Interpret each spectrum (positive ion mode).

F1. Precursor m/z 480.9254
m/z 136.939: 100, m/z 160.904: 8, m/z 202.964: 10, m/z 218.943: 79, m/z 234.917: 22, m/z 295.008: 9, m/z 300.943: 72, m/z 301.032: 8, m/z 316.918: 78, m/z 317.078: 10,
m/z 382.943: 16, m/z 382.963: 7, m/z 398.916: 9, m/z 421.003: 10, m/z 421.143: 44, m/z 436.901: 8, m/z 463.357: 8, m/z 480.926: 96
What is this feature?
Likely inorganic or metal-containing ion. Retention time: 0.4 min.

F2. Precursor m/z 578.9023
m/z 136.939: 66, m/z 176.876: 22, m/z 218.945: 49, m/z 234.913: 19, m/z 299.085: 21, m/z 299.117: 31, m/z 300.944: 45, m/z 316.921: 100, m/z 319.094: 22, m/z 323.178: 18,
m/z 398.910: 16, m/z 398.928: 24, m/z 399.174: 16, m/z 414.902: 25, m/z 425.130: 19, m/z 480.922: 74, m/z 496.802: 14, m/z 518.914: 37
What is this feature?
Likely inorganic or metal-containing ion. Retention time: 0.4 min.

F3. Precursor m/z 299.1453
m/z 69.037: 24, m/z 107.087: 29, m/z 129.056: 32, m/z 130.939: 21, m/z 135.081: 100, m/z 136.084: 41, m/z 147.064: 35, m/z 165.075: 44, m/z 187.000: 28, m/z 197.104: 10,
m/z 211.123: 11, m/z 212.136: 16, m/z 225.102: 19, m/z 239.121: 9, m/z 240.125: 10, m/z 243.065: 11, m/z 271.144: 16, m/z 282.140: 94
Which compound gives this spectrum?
Fragments with one fitting formula: 107.087 C8H11+. Formula: undetermined. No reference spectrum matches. Retention time: 0.5 min.

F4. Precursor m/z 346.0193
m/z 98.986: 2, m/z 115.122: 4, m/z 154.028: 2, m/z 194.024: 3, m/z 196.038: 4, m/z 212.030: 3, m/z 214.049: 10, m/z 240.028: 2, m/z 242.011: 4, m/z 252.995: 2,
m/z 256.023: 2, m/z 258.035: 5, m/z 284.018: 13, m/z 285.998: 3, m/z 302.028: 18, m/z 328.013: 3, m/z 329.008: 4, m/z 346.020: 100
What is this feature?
Likely metal adduct ion. Retention time: 0.5 min.

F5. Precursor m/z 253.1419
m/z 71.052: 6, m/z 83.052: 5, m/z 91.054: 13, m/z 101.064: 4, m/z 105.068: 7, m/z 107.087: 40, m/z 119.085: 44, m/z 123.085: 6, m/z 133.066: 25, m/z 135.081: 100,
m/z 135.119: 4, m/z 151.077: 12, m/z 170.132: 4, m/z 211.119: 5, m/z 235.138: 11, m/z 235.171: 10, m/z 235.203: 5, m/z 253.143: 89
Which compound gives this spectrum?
Fragments with one fitting formula: 91.054 C7H7+. Formula: undetermined. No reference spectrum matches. Retention time: 0.5 min.

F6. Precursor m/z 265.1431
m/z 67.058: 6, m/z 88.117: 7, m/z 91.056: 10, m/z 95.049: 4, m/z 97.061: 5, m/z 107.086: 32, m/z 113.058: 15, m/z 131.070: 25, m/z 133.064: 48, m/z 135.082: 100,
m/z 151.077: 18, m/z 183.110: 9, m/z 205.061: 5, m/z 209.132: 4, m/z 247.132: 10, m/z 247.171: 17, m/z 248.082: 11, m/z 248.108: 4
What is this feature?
Ranked ion formulas (unconfirmed): C15H21O4+ 0.91. Assuming C15H21O4+: peaks explained: 247.132 C15H19O3+, 151.077 C9H11O2+, 135.082 C9H11O+, 133.064 C9H9O+, 131.070 C6H11O3+, 107.086 C8H11+, 95.049 C6H7O+. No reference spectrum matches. Retention time: 0.5 min.

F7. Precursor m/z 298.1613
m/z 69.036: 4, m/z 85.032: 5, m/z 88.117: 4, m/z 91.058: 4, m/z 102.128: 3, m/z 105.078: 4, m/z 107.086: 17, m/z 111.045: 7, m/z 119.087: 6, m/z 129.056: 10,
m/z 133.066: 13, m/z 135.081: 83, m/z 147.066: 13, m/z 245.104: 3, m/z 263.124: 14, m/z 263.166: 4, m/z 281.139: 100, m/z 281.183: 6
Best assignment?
Fragments with one fitting formula: 119.087 C9H11+, 111.045 C6H7O2+, 107.086 C8H11+. Formula: undetermined. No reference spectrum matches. Retention time: 0.5 min.

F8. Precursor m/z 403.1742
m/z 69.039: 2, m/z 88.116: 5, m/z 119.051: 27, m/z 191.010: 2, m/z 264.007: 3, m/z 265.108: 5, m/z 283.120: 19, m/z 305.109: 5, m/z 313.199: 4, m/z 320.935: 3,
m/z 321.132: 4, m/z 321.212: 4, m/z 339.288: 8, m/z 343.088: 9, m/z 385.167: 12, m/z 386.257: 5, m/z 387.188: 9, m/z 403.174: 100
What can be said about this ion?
Ion formula probably C22H27O7+. Retention time: 0.5 min.

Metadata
Sample origin: Homo sapiens
Study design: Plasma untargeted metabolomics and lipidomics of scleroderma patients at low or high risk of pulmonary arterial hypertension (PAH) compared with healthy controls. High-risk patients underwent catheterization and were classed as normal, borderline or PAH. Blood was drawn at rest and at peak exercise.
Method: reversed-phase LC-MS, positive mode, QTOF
Clinical group: healthy control
Material: plasma
Treatment: rest
Project: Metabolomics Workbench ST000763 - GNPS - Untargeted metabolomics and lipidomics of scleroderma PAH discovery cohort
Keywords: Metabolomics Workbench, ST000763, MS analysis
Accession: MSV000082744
